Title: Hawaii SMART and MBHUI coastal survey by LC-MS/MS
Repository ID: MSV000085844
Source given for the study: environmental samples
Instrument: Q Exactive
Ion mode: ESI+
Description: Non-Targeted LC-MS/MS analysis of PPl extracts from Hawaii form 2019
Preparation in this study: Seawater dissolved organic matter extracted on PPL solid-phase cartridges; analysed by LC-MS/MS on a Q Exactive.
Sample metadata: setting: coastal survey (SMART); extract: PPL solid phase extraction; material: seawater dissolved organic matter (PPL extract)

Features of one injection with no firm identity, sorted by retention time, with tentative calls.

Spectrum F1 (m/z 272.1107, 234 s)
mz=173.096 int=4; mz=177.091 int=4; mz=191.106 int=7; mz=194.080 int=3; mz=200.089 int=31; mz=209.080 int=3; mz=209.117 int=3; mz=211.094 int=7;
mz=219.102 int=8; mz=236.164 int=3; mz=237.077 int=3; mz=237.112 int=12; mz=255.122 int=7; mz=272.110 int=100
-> Tentative composition C10H19NNaO6+.

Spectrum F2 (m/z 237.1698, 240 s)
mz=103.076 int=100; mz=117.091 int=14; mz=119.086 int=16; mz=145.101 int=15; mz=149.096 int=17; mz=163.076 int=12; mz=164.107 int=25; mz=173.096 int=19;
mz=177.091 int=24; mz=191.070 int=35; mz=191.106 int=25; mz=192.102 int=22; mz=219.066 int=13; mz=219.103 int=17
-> Small ions: 164.107 C10H14NO+, 117.091 C6H13O2+, 103.076 C5H11O2+.

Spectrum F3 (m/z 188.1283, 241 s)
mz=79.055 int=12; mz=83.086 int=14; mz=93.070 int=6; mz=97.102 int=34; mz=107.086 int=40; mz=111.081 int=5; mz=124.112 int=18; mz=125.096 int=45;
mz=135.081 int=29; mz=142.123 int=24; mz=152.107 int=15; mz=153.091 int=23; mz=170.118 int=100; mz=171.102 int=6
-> [M+H]+ of C9H17NO3; best candidate, uncertain: 9-amino-9-oxononanoic acid, NC(=O)CCCCCCCC(=O)O. Class: Fatty Acyls. Estimated probability 0.53.
Ranked candidates for C9H17NO3 [M+H]+: 9-amino-9-oxononanoic acid, NC(=O)CCCCCCCC(=O)O: 0.53; 8-amino-7-oxononanoic acid, CC(N)C(=O)CCCCCC(=O)O: 0.07; 8-amino-2-methyl-8-oxooctanoic acid, CC(CCCCCC(N)=O)C(=O)O: 0.05; none of these: 0.35
Peaks: 79.055 C6H7+; 83.086 C6H11+; 93.070 C7H9+; 97.102 C7H13+; 107.086 C8H11+; 111.081 C7H11O+; 124.112 C8H14N+; 125.096 C8H13O+; 135.081 C9H11O+; 142.123 C8H16NO+; 152.107 C9H14NO+; 153.091 C9H13O2+; 170.118 C9H16NO2+; 171.102 C9H15O3+

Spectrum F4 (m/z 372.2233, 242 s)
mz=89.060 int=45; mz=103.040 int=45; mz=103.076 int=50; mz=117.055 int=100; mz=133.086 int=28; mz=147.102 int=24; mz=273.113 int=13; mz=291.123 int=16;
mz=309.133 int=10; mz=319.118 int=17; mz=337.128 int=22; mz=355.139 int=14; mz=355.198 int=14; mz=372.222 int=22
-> [M+NH4]+ of C15H30O9; a weak lead is COC(=O)COCCOCCOCCOCCOCCOCCO or something close to it. Estimated probability 0.51.
Ranked candidates for C15H30O9 [M+NH4]+: COC(=O)COCCOCCOCCOCCOCCOCCO: 0.16; O=C(O)CCOCCOCCOCCOCCOCCOCCO: 0.04; none of these: 0.80
Peaks: 89.060 C4H9O2+; 103.040 C4H7O3+; 103.076 C5H11O2+; 117.055 C5H9O3+; 133.086 C6H13O3+; 147.102 C7H15O3+; 355.198 C15H31O9+; 372.222 C15H34NO9+ (precursor)

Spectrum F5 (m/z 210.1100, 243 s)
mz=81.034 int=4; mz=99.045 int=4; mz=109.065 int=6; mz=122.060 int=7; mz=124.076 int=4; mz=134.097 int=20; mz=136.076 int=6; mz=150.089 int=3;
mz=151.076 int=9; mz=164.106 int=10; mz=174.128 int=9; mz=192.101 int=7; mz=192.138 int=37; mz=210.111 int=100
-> Ion C9H17NNaO3+, likely [M+Na]+ of C9H17NO3; structure open. Another ion of the same compound would help confirm this. Estimated probability 0.91.
Peaks: 81.034 C5H5O+; 99.045 C5H7O2+; 109.065 C7H9O+; 122.060 C7H8NO+; 124.076 C7H10NO+; 134.097 C9H12N+; 136.076 C8H10NO+; 150.089 C7H13NNaO+; 151.076 C9H11O2+; 192.101 C9H15NNaO2+; 210.111 C9H17NNaO3+ (precursor)

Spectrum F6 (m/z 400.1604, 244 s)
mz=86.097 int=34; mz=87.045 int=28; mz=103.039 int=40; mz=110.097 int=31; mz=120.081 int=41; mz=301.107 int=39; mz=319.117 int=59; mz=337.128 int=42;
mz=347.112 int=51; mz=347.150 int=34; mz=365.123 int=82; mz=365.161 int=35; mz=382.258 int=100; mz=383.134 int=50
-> Composition C18H26NO9+; not identified further. Estimated probability 1.00.
Peaks: 87.045 C4H7O2+; 103.039 C4H7O3+; 301.107 C17H17O5+; 319.117 C17H19O6+; 337.128 C17H21O7+; 347.112 C18H19O7+; 365.123 C18H21O8+; 383.134 C18H23O9+

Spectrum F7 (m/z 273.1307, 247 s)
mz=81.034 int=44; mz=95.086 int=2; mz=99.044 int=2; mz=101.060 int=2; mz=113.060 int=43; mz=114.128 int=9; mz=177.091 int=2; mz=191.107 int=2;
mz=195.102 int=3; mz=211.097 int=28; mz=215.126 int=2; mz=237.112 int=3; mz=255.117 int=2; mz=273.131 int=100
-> Tentative composition C11H22NaO6+. Estimated probability 0.59.
Peaks: 81.034 C5H5O+; 95.086 C7H11+; 99.044 C5H7O2+; 101.060 C5H9O2+; 113.060 C6H9O2+; 195.102 C11H15O3+; 215.126 C9H20NaO4+; 273.131 C11H22NaO6+ (precursor)

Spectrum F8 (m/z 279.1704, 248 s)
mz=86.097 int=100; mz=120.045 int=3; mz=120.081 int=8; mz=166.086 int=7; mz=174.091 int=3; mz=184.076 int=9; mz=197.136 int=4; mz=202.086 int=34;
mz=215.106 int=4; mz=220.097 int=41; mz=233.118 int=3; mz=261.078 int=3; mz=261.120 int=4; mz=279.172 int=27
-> Ion C15H23N2O3+, likely [M+H]+ of C15H22N2O3; structure open. Class: Carboxylic acids and derivatives. Estimated probability 0.83.
Peaks: 86.097 C5H12N+; 120.081 C8H10N+; 166.086 C9H12NO2+; 184.076 C12H10NO+; 202.086 C12H12NO2+; 215.106 C14H15O2+; 220.097 C12H14NO3+; 279.172 C15H23N2O3+ (precursor)
